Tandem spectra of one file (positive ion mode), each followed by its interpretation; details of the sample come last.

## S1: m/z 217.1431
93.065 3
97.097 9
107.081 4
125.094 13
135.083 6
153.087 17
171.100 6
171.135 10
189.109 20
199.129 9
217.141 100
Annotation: The ion is C11H21O4+. This scan alone may not settle the call. Eluted at 4.3 min.

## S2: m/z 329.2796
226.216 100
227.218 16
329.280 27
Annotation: The ion is C18H37N2O3+. (p = 0.99). Eluted at 4.3 min.
Peak assignments: m/z 226.216 C14H28NO+; m/z 329.280 C18H37N2O3+ (precursor)
Ranked candidates for C18H37N2O3 [M]+: carboxymethyl-dimethyl-[3-(undecanoylamino)propyl]azanium, CCCCCCCCCCC(=O)NCCC[N+](C)(C)CC(=O)O 30%; other 70%

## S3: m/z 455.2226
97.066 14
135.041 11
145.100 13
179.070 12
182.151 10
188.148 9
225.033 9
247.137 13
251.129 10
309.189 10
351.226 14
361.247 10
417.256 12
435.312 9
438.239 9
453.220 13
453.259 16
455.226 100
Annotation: Tentative composition C21H36NaO9+. This ion alone may not settle the call. Eluted at 4.4 min.

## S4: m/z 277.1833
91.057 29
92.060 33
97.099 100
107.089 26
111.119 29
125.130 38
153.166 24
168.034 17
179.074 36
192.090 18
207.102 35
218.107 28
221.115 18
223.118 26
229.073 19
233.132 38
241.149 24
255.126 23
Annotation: Tentative composition C14H29O3S+. This scan alone may not settle the call. Much of the strong signal is not assigned to this ion. Eluted at 4.4 min.

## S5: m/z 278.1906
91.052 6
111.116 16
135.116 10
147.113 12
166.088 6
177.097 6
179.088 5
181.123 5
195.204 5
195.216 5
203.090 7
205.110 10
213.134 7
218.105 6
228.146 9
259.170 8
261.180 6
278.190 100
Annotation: The ion is C20H24N+. This scan alone may not settle the call. Eluted at 4.4 min.

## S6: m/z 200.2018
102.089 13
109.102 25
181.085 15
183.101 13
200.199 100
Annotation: Tentative composition C12H26NO+. Eluted at 4.4 min.

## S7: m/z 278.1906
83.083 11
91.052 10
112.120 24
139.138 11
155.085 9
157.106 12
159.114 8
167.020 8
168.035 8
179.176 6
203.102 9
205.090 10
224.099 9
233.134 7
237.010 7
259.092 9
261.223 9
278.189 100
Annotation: Tentative composition C20H24N+. This scan alone may not settle the call. Eluted at 4.5 min.

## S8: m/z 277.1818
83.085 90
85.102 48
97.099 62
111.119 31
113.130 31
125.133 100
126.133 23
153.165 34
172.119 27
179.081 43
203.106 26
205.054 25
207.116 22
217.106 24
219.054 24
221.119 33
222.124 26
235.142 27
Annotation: Tentative composition C14H29O3S+. This scan alone may not settle the call. Much of the strong signal is not assigned to this ion. Eluted at 4.5 min.

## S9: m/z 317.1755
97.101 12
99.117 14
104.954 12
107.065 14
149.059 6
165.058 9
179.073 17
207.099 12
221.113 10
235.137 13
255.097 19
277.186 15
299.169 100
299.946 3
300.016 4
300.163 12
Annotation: Tentative composition C19H25O4+. This scan alone may not settle the call. Eluted at 4.5 min.

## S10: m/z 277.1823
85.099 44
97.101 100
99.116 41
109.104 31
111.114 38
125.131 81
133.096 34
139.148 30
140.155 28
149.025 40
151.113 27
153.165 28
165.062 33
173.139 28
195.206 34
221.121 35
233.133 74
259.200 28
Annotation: Tentative composition C14H29O3S+. Much of the strong signal is not assigned to this ion. Eluted at 4.6 min.

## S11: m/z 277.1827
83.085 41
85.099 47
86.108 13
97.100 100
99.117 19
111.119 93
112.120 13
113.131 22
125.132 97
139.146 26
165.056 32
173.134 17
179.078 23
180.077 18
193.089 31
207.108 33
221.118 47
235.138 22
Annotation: Tentative composition C14H29O3S+. This scan alone may not settle the call. Eluted at 4.6 min.

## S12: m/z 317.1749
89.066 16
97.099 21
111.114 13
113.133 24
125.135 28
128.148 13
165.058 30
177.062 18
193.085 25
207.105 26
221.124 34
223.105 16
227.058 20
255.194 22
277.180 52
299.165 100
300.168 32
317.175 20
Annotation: Likely formula C19H24O4 ([M+H]+, ion C19H25O4+). Much of the strong signal is not assigned to this ion. Eluted at 4.6 min.

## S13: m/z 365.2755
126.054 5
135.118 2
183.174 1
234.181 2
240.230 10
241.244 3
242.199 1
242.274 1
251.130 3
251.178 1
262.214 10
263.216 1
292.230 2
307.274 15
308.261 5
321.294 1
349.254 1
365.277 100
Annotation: [M+Na]+ of C19H38N2O3; a weak lead is Lauramidopropyl betaine, CCCCCCCCCCCC(=O)NCCC[N+](C)(C)CC(=O)[O-] or something close to it. This scan alone may not settle the call. (p = 0.57). Eluted at 4.6 min.
Peak assignments: m/z 126.054 C6H8NO2+; m/z 183.174 C12H23O+; m/z 234.181 C13H25NNaO+; m/z 365.277 C19H38N2NaO3+ (precursor)
Ranked candidates for C19H38N2O3 [M+Na]+: Lauramidopropyl betaine, CCCCCCCCCCCC(=O)NCCC[N+](C)(C)CC(=O)[O-] 57%; other 43%

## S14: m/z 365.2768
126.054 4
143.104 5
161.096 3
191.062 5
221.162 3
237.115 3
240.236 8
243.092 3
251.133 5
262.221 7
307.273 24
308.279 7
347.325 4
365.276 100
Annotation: Lauramidopropyl betaine, CCCCCCCCCCCC(=O)NCCC[N+](C)(C)CC(=O)[O-] or a close isomer (C19H38N2O3, [M+Na]+). Eluted at 4.7 min.

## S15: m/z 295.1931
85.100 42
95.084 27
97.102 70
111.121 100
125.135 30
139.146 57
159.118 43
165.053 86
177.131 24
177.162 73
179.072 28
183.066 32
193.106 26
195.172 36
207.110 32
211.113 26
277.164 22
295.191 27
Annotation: Tentative composition C14H31O4S+. Much of the strong signal is not assigned to this ion. Eluted at 4.7 min.

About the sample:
Organism or sample type: Homo sapiens
Instrument: maXis
Preparation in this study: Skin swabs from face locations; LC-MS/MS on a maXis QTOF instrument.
This injection: material: facial skin swab; treatment: Colgate facial cleanser; time: day 1, 24 hours after first use
Project: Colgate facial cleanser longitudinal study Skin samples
